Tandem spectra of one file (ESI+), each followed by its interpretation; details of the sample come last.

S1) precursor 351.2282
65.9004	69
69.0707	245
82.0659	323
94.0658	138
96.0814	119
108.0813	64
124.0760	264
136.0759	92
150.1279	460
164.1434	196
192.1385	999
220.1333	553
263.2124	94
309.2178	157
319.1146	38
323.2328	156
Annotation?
By mass alone: 164.1434 C11H18N+, 150.1279 C10H16N+, 136.0759 C8H10NO+, 124.0760 C7H10NO+, 108.0813 C7H10N+, 96.0814 C6H10N+, 94.0658 C6H8N+. No confident formula. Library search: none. Elutes at 3.5 min.

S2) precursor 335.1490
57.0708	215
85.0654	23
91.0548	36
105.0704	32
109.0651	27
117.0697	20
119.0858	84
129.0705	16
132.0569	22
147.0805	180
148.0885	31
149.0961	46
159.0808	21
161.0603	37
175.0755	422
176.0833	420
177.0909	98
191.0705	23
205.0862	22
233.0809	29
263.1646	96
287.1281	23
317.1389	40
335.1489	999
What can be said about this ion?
By mass alone: 149.0961 C10H13O+, 147.0805 C10H11O+, 119.0858 C9H11+, 109.0651 C7H9O+, 105.0704 C8H9+, 91.0548 C7H7+, 85.0654 C5H9O+. No confident formula. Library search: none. Elutes at 3.5 min.

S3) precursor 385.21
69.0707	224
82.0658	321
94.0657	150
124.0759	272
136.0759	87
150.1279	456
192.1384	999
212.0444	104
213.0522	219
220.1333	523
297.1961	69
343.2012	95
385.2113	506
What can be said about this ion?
By mass alone: 150.1279 C10H16N+, 136.0759 C8H10NO+, 124.0759 C7H10NO+, 94.0657 C6H8N+. No confident formula. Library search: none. Elutes at 3.5 min.

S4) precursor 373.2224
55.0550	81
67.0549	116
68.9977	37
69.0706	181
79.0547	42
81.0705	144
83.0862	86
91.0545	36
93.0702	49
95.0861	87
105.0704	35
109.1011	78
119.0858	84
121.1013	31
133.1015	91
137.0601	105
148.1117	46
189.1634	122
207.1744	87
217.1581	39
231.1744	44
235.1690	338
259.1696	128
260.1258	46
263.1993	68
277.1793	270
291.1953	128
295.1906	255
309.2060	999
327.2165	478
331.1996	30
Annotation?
By mass alone: 137.0601 C8H9O2+, 133.1015 C10H13+, 119.0858 C9H11+, 109.1011 C8H13+, 95.0861 C7H11+, 83.0862 C6H11+, 81.0705 C6H9+, 67.0549 C5H7+. No confident formula. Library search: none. Elutes at 3.5 min.

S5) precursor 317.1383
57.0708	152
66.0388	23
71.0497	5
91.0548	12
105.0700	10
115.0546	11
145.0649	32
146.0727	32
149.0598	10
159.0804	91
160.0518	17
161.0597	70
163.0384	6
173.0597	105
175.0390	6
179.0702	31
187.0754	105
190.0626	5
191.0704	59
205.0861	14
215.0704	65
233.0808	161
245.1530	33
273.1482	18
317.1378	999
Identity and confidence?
By mass alone: 159.0804 C11H11O+, 145.0649 C10H9O+, 115.0546 C9H7+, 105.0700 C8H9+, 91.0548 C7H7+. No confident formula. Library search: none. Elutes at 3.5 min.

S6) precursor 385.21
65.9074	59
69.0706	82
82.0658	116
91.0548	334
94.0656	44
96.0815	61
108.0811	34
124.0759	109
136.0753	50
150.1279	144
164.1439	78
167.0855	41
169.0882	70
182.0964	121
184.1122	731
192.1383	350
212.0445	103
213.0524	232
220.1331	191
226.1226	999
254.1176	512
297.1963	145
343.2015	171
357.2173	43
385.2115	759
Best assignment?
By mass alone: 164.1439 C11H18N+, 150.1279 C10H16N+, 124.0759 C7H10NO+, 96.0815 C6H10N+, 91.0548 C7H7+, 82.0658 C5H8N+. Commonly read as 91.0548 (benzyl or tropylium), though other structures fit. No confident formula. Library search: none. Elutes at 3.5 min.

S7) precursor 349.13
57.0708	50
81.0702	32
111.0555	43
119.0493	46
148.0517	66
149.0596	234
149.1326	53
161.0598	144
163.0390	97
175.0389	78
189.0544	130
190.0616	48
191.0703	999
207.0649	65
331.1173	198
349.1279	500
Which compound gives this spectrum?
By mass alone: 149.1326 C11H17+. No confident formula. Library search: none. Elutes at 3.5 min.

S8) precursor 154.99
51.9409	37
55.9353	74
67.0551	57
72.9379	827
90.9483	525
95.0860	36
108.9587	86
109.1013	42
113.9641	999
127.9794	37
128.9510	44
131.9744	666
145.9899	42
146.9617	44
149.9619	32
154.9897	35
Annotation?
Likely inorganic or metal-containing ion. Confidence 0.80. Elutes at 3.5 min.

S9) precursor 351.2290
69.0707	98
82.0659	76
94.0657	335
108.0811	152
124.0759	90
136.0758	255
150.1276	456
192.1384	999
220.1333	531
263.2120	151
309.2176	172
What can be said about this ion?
By mass alone: 150.1276 C10H16N+, 136.0758 C8H10NO+, 124.0759 C7H10NO+, 108.0811 C7H10N+, 94.0657 C6H8N+. Commonly read as 136.0758 (tyrosine immonium), though other structures fit. No confident formula. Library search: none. Elutes at 3.6 min.

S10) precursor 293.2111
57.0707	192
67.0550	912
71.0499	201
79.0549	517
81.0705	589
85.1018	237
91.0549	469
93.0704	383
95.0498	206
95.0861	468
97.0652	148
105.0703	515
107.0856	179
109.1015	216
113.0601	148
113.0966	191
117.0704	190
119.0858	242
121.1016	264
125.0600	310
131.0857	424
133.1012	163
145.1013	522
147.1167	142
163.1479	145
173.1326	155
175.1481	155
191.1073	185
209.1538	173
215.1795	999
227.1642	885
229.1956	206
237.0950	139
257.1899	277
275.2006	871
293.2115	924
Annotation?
By mass alone: 173.1326 C13H17+, 145.1013 C11H13+, 133.1012 C10H13+, 131.0857 C10H11+, 125.0600 C7H9O2+, 121.1016 C9H13+, 119.0858 C9H11+, 117.0704 C9H9+, 113.0966 C7H13O+, 113.0601 C6H9O2+, 109.1015 C8H13+, 107.0856 C8H11+, 105.0703 C8H9+, 97.0652 C6H9O+, 95.0861 C7H11+, 95.0498 C6H7O+, 93.0704 C7H9+, 91.0549 C7H7+, 85.1018 C6H13+, 81.0705 C6H9+. Commonly read as 91.0549 (benzyl or tropylium), though other structures fit. No confident formula. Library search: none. Elutes at 3.6 min.

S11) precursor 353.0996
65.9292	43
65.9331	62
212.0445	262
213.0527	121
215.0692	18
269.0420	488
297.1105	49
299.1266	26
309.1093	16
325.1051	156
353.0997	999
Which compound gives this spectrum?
No confident formula. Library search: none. Elutes at 3.6 min.

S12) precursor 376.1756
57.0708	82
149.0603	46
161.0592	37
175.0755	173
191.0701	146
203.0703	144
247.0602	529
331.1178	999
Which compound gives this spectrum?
No confident formula. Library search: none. Elutes at 3.6 min.

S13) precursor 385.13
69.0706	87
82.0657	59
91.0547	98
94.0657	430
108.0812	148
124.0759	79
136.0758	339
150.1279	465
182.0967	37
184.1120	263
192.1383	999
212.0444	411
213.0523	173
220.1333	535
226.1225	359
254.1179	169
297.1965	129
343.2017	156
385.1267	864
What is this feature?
By mass alone: 150.1279 C10H16N+, 136.0758 C8H10NO+, 124.0759 C7H10NO+, 108.0812 C7H10N+, 94.0657 C6H8N+, 91.0547 C7H7+, 82.0657 C5H8N+. Commonly read as 136.0758 (tyrosine immonium), though other structures fit. No confident formula. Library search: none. Elutes at 3.6 min.

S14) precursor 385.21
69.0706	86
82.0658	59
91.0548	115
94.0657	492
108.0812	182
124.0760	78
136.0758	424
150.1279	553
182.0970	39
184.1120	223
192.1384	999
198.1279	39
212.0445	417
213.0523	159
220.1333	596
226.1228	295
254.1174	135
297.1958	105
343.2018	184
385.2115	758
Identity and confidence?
By mass alone: 150.1279 C10H16N+, 136.0758 C8H10NO+, 124.0760 C7H10NO+, 108.0812 C7H10N+, 94.0657 C6H8N+, 91.0548 C7H7+, 82.0658 C5H8N+. Commonly read as 136.0758 (tyrosine immonium), though other structures fit. No confident formula. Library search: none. Elutes at 3.6 min.

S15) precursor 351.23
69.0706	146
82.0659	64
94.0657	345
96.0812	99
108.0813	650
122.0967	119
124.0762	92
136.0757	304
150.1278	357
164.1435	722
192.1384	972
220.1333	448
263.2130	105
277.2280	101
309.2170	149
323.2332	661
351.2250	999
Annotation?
By mass alone: 164.1435 C11H18N+, 150.1278 C10H16N+, 136.0757 C8H10NO+, 124.0762 C7H10NO+, 122.0967 C8H12N+, 108.0813 C7H10N+, 96.0812 C6H10N+, 94.0657 C6H8N+. Commonly read as 136.0757 (tyrosine immonium), though other structures fit. No confident formula. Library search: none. Elutes at 3.6 min.

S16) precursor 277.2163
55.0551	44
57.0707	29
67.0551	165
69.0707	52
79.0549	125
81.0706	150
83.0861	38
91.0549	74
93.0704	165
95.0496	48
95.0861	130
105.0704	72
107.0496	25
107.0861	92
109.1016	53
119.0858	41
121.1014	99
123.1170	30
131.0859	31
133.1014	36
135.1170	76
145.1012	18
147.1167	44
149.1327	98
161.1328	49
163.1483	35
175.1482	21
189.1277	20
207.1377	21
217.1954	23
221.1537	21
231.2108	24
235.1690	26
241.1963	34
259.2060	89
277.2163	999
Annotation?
By mass alone: 163.1483 C12H19+, 161.1328 C12H17+, 149.1327 C11H17+, 145.1012 C11H13+, 135.1170 C10H15+, 133.1014 C10H13+, 131.0859 C10H11+, 123.1170 C9H15+, 121.1014 C9H13+, 119.0858 C9H11+, 109.1016 C8H13+, 107.0861 C8H11+, 107.0496 C7H7O+, 105.0704 C8H9+, 95.0861 C7H11+, 95.0496 C6H7O+, 93.0704 C7H9+, 91.0549 C7H7+, 83.0861 C6H11+. Commonly read as 91.0549 (benzyl or tropylium), though other structures fit. No confident formula. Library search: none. Elutes at 3.6 min.

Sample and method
Source: Nigrospora oryzae
MS platform: Q Exactive Plus
Preparation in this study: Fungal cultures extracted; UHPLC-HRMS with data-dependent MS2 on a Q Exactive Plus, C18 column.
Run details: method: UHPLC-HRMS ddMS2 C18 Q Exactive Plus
Project: environmental fungi dataset 01
